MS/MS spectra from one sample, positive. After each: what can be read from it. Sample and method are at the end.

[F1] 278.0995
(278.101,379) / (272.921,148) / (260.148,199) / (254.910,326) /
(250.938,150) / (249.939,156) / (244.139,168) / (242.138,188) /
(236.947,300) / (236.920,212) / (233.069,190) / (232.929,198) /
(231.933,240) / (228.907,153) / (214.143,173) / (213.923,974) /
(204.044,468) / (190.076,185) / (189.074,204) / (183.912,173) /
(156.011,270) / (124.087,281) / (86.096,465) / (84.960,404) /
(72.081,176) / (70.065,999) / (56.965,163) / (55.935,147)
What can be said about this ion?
Tentative composition C12H17NNaO5+. Another ion of the same compound would help confirm this. Much of the strong signal is not assigned to this ion. RT = 1.7 min

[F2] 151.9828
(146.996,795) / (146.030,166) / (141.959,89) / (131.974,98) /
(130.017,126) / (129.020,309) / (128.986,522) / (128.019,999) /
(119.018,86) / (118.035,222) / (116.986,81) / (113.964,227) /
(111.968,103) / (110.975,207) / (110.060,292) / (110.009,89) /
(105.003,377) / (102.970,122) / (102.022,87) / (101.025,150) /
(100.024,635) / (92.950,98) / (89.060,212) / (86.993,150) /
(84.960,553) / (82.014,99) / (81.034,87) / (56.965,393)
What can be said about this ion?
No annotation. RT = 1.7 min

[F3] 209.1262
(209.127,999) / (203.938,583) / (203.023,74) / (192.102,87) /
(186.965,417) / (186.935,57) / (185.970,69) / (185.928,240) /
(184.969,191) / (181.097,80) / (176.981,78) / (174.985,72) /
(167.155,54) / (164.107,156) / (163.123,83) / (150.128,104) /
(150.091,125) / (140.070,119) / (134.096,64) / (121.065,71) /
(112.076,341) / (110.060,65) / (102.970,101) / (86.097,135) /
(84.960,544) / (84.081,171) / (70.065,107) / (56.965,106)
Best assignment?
The ion is C9H18N2NaO2+. Another ion of the same compound would help confirm this. RT = 1.8 min

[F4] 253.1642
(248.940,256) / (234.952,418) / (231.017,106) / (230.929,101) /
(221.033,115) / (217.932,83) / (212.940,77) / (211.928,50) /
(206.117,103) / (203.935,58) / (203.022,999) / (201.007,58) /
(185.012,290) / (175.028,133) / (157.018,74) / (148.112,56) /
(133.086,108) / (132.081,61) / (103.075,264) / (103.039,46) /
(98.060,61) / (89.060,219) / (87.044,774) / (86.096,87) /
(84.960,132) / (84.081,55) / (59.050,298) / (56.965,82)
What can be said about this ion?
The ion is C11H25O6+. Much of the strong signal is not assigned to this ion. RT = 1.8 min

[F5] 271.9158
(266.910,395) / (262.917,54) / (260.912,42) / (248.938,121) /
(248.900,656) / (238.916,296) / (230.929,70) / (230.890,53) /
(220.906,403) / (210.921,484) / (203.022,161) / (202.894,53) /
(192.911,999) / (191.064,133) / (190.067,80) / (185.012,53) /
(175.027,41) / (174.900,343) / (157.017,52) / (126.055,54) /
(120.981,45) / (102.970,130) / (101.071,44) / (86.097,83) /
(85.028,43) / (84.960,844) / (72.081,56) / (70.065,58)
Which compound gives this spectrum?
Reads as inorganic or metal-containing ion. RT = 1.8 min

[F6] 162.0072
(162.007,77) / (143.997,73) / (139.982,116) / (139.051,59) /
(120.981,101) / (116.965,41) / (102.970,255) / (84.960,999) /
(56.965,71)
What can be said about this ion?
Reads as metal adduct ion. RT = 1.8 min

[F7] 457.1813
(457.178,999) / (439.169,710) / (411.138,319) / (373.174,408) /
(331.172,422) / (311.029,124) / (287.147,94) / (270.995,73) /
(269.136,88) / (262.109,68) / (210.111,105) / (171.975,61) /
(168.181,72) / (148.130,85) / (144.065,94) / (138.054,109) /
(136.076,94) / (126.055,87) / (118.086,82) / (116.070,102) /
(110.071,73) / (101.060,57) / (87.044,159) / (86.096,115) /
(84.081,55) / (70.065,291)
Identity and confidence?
Mass differences fit C2H6O to 411.138. Small ions: 144.065 C6H10NO3+, 136.076 C8H10NO+, 126.055 C6H8NO2+, 118.086 C5H12NO2+, 116.070 C5H10NO2+, 101.060 C5H9O2+, 87.044 C4H7O2+, 86.096 C5H12N+, 84.081 C5H10N+, 70.065 C4H8N+. Often a marker: 86.096 (leucine or isoleucine immonium), 70.065 (proline immonium); isomers are possible. RT = 1.8 min

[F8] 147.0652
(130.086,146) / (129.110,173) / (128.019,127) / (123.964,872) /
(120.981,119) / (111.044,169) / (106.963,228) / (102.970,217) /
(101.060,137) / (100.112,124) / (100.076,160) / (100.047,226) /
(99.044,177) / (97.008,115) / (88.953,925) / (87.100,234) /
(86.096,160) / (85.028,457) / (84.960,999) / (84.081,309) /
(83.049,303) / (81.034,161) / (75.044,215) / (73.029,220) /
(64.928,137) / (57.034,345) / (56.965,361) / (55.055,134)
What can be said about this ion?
Mass differences fit 2 H2O to 111.044, CH2O2 to 101.060, CH2O2 + H2O to 83.049. Small ions: 101.060 C5H9O2+, 99.044 C5H7O2+, 85.028 C4H5O2+, 84.081 C5H10N+, 83.049 C5H7O+, 81.034 C5H5O+, 75.044 C3H7O2+, 73.029 C3H5O2+, 57.034 C3H5O+, 55.055 C4H7+. Often a marker: 84.081 (lysine or pipecolate immonium); isomers are possible. RT = 1.8 min

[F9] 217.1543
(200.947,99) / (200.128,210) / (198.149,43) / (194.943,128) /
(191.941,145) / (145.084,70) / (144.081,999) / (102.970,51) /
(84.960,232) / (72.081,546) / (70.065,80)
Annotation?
The ion is C10H21N2O3+. A better scan would help confirm this. RT = 1.8 min

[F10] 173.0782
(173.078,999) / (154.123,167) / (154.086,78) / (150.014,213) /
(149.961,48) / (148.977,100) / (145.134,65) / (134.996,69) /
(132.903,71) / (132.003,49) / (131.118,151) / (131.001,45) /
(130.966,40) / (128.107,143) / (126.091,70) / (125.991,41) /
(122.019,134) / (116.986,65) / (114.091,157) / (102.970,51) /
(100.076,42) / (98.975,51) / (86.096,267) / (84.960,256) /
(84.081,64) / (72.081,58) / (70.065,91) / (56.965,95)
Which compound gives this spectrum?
Small ions: 100.076 C5H10NO+, 70.065 C4H8N+. Often a marker: 70.065 (proline immonium); isomers are possible. RT = 1.8 min

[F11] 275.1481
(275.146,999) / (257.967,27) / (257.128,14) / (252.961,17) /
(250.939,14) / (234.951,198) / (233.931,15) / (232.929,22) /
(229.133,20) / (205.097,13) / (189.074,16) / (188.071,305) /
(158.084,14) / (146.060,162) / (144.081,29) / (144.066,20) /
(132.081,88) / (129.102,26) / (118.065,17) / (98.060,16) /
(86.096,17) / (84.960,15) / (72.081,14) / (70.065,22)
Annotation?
Small ions: 132.081 C9H10N+, 129.102 C6H13N2O+, 118.065 C8H8N+, 98.060 C5H8NO+, 86.096 C5H12N+, 70.065 C4H8N+. RT = 1.8 min

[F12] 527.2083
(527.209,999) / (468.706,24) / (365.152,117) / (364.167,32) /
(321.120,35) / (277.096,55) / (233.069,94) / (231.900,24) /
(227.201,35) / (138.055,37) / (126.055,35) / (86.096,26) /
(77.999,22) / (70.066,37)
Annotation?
Tentative composition C20H35N2O14+. A better scan would help confirm this. RT = 1.8 min.
Ranked candidates for C20H34N2O14 [M+H]+: CC(=O)NC1C(OC2C(CO)OC(C=O)C2O)OC(CO)C(OC2OC(CO)C(O)C(O)C2N)C1O: 0.18; CC(=O)NC1C(OC2C(CO)OC(OC3C(CO)OC(C=O)C3O)C(N)C2O)OC(CO)C(O)C1O: 0.11; other: 0.71
Annotated peaks: 527.209 = C20H35N2O14+ precursor; 277.096 = C17H13N2O2+; 233.069 = C12H11NO4+•; 227.201 = C14H27O2+; 138.055 = C7H8NO2+; 126.055 = C6H8NO2+; 86.096 = C5H12N+; 70.066 = C4H8N+

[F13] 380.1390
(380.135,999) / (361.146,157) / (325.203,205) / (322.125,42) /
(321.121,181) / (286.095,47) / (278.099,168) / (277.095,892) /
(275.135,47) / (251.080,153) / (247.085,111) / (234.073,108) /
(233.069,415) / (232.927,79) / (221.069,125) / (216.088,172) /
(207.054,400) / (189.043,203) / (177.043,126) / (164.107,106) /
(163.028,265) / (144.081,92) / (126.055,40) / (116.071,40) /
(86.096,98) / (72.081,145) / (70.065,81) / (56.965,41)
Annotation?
Small ions: 164.107 C10H14NO+, 144.081 C10H10N+, 86.096 C5H12N+, 72.081 C4H10N+, 70.065 C4H8N+. RT = 1.8 min

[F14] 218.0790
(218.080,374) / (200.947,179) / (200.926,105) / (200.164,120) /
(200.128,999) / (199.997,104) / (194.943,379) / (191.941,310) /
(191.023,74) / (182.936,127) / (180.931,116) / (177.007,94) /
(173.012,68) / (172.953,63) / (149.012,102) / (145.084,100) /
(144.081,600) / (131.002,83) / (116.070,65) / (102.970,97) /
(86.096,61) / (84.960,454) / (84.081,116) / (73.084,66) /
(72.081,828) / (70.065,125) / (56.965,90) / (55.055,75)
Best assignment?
Small ions: 116.070 C5H10NO2+, 84.081 C5H10N+, 72.081 C4H10N+, 70.065 C4H8N+, 55.055 C4H7+. RT = 1.9 min

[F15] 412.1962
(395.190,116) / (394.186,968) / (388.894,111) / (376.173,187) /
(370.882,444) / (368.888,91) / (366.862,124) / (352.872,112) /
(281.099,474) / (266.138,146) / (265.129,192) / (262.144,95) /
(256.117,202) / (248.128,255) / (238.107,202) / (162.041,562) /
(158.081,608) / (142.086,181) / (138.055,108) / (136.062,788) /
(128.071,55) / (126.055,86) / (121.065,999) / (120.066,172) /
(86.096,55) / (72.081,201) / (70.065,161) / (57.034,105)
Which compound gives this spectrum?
Likely formula C20H29NO8 ([M+H]+, ion C20H30NO8+). RT = 1.9 min.
Annotated peaks: 394.186 = C20H28NO7+ (loss of H2O); 266.138 = C14H20NO4+ (loss of C6H10O4); 262.144 = C15H20NO3+ (loss of C5H10O5); 256.117 = C12H18NO5+ (loss of C8H12O3); 248.128 = C14H18NO3+ (loss of C6H12O5); 238.107 = C12H16NO4+ (loss of C8H14O4); 158.081 = C7H12NO3+; 142.086 = C7H12NO2+; 138.055 = C7H8NO2+; 128.071 = C6H10NO2+; 126.055 = C6H8NO2+; 121.065 = C8H9O+; 120.066 = C4H10NO3+; 86.096 = C5H12N+; 72.081 = C4H10N+; 70.065 = C4H8N+; 57.034 = C3H5O+

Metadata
Sample origin: Homo sapiens
Instrument: Q Exactive
Study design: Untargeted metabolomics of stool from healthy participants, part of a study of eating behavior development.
Sample metadata: material: stool; clinical group: healthy; extract: ethanol-water (9:1); method: C18 RP-UHPLC, Q Exactive, positive mode
Dataset: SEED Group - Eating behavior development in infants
